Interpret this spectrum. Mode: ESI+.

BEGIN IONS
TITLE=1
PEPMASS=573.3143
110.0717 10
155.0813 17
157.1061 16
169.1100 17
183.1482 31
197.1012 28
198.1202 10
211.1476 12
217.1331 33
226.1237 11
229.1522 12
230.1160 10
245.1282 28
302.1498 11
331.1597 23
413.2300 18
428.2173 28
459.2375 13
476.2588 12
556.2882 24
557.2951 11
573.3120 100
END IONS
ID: Likely formula C27H40N8O6 ([M+H]+, ion C27H41N8O6+). Class: Polypeptides. A better scan would help confirm this. Estimated probability 0.92. tR 2.9 min.
Annotated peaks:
m/z 110.0717 C5H8N3+
m/z 155.0813 C7H11N2O2+
m/z 183.1482 C10H19N2O+
m/z 211.1476 C16H19+
m/z 217.1331 C13H17N2O+
m/z 302.1498 C16H20N3O3+
m/z 459.2375 C22H31N6O5+
m/z 476.2588 C22H34N7O5+
m/z 556.2882 C27H38N7O6+
m/z 573.3120 C27H41N8O6+ precursor

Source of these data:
MS platform: maXis
Setting: bioreactor
Time: 0 h
Treatment: Leucochoic acid
Dataset: Bile Acid Bioreactor Samples
